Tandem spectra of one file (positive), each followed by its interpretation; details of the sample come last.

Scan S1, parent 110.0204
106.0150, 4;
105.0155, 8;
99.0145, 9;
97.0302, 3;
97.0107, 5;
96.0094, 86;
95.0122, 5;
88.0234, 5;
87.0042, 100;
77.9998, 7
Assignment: Probably not a sample metabolite as such: magnesium adduct ion, MgC2H4N3O+. A better scan would help confirm this. Confidence 0.90. tR 10.7 min.

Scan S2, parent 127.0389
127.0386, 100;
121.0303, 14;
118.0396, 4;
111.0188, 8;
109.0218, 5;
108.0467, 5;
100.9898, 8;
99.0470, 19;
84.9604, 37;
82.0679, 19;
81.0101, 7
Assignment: Tentative composition C6H7O3+. A better scan would help confirm this. tR 11.0 min.

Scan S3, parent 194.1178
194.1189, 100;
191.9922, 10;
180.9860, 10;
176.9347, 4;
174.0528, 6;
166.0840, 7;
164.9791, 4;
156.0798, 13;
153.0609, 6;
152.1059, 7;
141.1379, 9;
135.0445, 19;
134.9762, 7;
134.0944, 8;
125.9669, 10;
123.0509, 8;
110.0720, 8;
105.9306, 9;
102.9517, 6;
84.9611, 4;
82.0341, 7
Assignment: Tentative composition C11H16NO2+. tR 11.0 min.

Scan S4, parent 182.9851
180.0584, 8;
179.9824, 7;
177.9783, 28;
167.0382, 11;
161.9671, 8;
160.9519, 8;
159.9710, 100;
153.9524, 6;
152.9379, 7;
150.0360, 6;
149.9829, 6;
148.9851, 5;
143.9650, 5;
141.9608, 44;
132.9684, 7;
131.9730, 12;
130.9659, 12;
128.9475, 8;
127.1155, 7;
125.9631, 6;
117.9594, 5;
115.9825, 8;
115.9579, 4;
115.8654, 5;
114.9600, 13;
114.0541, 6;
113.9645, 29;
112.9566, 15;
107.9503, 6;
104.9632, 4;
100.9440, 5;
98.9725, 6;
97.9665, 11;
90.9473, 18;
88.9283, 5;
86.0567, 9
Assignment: Likely inorganic or metal-containing ion. A better scan would help confirm this. Confidence 0.78. tR 11.0 min.

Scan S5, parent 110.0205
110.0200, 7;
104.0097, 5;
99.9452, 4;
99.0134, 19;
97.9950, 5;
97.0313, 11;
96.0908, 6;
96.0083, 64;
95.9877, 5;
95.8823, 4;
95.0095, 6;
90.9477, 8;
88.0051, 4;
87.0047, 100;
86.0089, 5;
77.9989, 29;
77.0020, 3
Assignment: Probably not a sample metabolite as such: magnesium adduct ion, MgC2H4N3O+. A better scan would help confirm this. Confidence 0.90. tR 11.1 min.

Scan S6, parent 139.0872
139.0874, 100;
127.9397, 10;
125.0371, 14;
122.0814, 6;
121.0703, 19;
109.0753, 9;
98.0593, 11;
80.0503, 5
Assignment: Tentative composition C7H11N2O+. tR 11.1 min.

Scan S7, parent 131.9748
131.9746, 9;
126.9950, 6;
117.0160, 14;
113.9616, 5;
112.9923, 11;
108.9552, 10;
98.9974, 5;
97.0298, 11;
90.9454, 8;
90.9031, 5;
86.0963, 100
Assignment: Probably not a sample metabolite as such: iron adduct ion, FeC2H6NO2+. A better scan would help confirm this. Confidence 0.93. tR 11.2 min.

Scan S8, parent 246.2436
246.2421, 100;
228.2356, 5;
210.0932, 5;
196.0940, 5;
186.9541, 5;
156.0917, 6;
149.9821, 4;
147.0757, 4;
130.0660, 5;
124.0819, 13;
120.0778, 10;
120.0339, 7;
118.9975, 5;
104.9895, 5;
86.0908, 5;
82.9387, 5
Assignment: Tentative composition C14H32NO2+. A better scan would help confirm this. tR 11.4 min.

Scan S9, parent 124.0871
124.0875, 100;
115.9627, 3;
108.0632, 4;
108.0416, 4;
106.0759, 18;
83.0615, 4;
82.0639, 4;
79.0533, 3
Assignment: Likely formula C6H9N3 ([M+H]+, ion C6H10N3+). tR 11.4 min.

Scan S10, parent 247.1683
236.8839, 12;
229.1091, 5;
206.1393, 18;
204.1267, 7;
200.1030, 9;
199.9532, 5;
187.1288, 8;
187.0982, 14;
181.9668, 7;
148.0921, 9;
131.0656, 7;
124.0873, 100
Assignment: Tentative composition C12H19N6+. A better scan would help confirm this. Confidence 0.89. tR 11.7 min.
Peaks:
  m/z 206.1393 C10H16N5+ loss of C2H3N
  m/z 187.0982 C10H11N4+ loss of C2H8N2
  m/z 124.0873 C6H10N3+ loss of C6H9N3

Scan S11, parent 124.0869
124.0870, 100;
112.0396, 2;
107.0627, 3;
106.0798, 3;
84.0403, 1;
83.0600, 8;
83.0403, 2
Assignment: Composition C6H10N3+; not identified further. tR 11.8 min.

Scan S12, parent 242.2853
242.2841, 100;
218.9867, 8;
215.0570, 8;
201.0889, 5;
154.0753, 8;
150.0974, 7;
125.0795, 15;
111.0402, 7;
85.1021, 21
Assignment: Composition C16H36N+; not identified further. tR 11.9 min.

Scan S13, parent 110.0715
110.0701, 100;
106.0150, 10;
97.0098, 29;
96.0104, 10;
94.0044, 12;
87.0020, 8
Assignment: Likely formula C5H7N3 ([M+H]+, ion C5H8N3+). tR 11.9 min.

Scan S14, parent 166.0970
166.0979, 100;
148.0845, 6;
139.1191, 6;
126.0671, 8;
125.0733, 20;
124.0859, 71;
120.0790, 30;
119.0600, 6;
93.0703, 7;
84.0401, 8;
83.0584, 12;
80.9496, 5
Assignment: Tentative composition C8H12N3O+. A better scan would help confirm this. tR 12.1 min.

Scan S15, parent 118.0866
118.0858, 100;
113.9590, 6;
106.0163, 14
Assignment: Tentative composition C5H12NO2+. A better scan would help confirm this. tR 12.2 min.

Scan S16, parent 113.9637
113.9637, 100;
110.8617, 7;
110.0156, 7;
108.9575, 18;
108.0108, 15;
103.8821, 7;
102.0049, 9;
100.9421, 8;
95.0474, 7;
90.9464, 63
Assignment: Likely inorganic or metal-containing ion. Confidence 0.80. tR 12.2 min.

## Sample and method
Sample origin: Escherichia coli
MS platform: maXis 4G
Preparation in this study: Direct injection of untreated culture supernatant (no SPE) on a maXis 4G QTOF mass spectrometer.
Sample metadata: setting: American Gut bloom isolates; extract: untreated, no SPE; material: culture supernatant; method: direct injection, maXis 4G
Title: AMG Bloom Attack untreated supernatant
Repository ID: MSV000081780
